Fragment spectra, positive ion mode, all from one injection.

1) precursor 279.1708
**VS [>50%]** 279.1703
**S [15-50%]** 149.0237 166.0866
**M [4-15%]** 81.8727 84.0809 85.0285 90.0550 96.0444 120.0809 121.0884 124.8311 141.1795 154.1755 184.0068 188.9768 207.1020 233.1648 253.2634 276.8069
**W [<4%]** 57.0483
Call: Neutral losses: CH2O2 to 233.1648. Peaks explained: 233.1648 C14H21N2O+, 166.0866 C9H12NO2+, 149.0237 C8H5O3+. Tentative composition C15H23N2O3+. Retention time: 93 s.

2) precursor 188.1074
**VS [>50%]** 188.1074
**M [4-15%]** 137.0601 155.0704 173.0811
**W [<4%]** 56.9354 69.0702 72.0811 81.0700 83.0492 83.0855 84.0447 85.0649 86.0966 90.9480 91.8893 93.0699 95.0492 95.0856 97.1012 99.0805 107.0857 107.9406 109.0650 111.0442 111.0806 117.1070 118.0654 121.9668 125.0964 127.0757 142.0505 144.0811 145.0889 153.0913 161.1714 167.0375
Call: Tentative composition C12H14NO+. A better scan would help confirm this. Retention time: 94 s.

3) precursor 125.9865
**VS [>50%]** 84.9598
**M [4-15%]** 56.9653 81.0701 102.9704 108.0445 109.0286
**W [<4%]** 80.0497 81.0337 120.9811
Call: Reads as calcium adduct ion (CaC3H4NO2+). Retention time: 96 s.

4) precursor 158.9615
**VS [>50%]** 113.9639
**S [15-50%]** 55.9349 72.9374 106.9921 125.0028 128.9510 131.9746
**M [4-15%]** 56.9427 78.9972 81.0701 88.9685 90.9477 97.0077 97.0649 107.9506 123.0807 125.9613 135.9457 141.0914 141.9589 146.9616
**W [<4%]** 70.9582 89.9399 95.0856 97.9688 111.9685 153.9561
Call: Reads as inorganic or metal-containing ion. Retention time: 96 s.

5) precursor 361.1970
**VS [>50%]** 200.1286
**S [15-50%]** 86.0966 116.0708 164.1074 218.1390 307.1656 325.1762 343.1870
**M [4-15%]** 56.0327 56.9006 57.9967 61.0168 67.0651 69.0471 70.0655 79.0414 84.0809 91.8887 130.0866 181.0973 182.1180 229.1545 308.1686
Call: Neutral losses: H2O to 343.1870, 2 H2O to 325.1762, 3 H2O to 307.1656, C5H8O4 to 229.1545. Fragments: 325.1762 C16H25N2O5+, 307.1656 C16H23N2O4+, 218.1390 C10H20NO4+, 200.1286 C10H18NO3+, 116.0708 C5H10NO2+, 86.0966 C5H12N+. Likely formula C16H28N2O7 ([M+H]+, ion C16H29N2O7+). Retention time: 97 s.

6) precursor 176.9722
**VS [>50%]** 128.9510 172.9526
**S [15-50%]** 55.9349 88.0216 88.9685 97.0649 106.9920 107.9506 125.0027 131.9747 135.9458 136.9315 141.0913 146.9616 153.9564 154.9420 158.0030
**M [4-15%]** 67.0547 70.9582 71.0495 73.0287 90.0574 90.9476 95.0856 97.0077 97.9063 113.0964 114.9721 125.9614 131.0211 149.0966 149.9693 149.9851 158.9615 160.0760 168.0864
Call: Reads as inorganic or metal-containing ion. Retention time: 97 s.

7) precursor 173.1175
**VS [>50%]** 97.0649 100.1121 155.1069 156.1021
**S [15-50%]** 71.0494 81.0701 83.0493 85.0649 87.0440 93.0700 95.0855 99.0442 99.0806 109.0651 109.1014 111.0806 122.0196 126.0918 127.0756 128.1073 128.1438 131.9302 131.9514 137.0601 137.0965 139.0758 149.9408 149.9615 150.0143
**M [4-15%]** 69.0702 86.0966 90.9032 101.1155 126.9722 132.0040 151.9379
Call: Neutral losses: H2O to 155.1069, 2 H2O to 137.0965, C2H6O to 127.0756, CH2O2 + H2O to 109.1014. Small ions: 155.1069 C9H15O2+, 127.0756 C7H11O2+, 126.0918 C7H12NO+, 100.1121 C6H14N+, 99.0442 C5H7O2+, 97.0649 C6H9O+, 95.0855 C7H11+, 85.0649 C5H9O+. Formula: undetermined. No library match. Retention time: 97 s.

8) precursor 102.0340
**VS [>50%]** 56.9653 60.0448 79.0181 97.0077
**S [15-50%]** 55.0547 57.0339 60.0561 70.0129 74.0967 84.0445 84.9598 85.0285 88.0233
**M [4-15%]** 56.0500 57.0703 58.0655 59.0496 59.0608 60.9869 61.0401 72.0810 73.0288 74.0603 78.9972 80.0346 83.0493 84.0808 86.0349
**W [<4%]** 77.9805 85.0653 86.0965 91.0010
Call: Formula: undetermined. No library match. Retention time: 100 s.

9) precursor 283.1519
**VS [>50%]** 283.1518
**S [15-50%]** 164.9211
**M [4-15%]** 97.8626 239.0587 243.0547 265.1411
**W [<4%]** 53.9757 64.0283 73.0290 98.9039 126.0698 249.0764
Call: Neutral losses: H2O to 265.1411. Tentative composition C13H24NaO5+. This ion alone may not settle the call. Retention time: 100 s.

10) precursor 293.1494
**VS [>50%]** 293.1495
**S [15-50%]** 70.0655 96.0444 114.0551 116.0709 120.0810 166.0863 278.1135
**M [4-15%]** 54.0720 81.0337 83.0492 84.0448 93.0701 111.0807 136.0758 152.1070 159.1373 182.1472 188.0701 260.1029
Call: Tentative composition C15H21N2O4+. A better scan would help confirm this. Retention time: 101 s.

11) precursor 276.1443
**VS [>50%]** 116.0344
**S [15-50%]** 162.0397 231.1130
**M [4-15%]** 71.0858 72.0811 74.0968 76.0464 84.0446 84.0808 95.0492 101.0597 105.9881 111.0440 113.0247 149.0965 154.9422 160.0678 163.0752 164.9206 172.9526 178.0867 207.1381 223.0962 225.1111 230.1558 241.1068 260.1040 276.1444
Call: Tentative composition C12H22NO6+. A better scan would help confirm this. Retention time: 102 s.

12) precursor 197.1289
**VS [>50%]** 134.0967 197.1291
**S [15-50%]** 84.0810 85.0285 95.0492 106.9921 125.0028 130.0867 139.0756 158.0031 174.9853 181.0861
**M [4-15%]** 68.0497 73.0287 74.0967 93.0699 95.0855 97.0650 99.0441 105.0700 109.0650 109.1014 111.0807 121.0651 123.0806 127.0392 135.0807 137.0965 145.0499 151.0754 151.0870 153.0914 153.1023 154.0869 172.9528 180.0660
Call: Small ions: 153.0914 C9H13O2+, 139.0756 C8H11O2+, 134.0967 C9H12N+, 130.0867 C6H12NO2+, 99.0441 C5H7O2+, 95.0492 C6H7O+, 85.0285 C4H5O2+, 84.0810 C5H10N+. Formula candidates: C10H17N2O2+ 0.22. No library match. Retention time: 103 s.

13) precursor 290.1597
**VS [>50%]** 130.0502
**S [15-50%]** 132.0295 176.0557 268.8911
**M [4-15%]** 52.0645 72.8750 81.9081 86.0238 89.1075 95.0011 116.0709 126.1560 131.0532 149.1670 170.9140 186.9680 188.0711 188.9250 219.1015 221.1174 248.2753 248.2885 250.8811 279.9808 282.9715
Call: Peaks explained: 188.0711 C11H10NO2+, 176.0557 C6H10NO5+, 132.0295 C4H6NO4+, 130.0502 C5H8NO3+. Tentative composition C13H24NO6+. Retention time: 103 s.

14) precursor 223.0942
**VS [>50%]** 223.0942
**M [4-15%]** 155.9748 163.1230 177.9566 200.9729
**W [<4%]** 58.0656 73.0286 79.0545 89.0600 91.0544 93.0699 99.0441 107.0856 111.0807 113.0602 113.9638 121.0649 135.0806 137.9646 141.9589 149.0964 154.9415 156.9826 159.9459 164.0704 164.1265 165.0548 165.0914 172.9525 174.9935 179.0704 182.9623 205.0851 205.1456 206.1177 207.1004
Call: Tentative composition C10H16NaO4+. A better scan would help confirm this. Retention time: 104 s.

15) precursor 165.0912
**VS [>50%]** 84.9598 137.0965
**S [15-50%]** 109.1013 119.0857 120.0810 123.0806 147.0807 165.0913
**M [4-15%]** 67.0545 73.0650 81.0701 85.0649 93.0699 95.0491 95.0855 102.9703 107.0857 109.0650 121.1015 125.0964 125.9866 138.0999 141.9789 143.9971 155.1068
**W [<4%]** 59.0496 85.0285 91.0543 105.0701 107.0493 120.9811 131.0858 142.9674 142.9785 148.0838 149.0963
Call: Neutral losses: H2O to 147.0807, CO to 137.0965, C2H2O to 123.0806, CH2O2 to 119.0857. Small ions: 137.0965 C9H13O+, 123.0806 C8H11O+, 120.0810 C8H10N+, 119.0857 C9H11+, 109.1013 C8H13+, 109.0650 C7H9O+, 95.0855 C7H11+, 93.0699 C7H9+. Formula: undetermined. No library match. Retention time: 104 s.

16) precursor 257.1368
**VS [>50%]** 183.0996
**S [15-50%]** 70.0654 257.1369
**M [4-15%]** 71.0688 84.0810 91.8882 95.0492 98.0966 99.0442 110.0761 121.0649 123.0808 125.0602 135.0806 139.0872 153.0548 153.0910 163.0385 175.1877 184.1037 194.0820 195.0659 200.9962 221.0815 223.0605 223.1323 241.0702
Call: Small ions: 153.0548 C8H9O3+, 139.0872 C7H11N2O+, 135.0806 C9H11O+, 123.0808 C8H11O+, 99.0442 C5H7O2+, 98.0966 C6H12N+, 95.0492 C6H7O+, 70.0654 C4H8N+. Formula: undetermined. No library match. Retention time: 104 s.

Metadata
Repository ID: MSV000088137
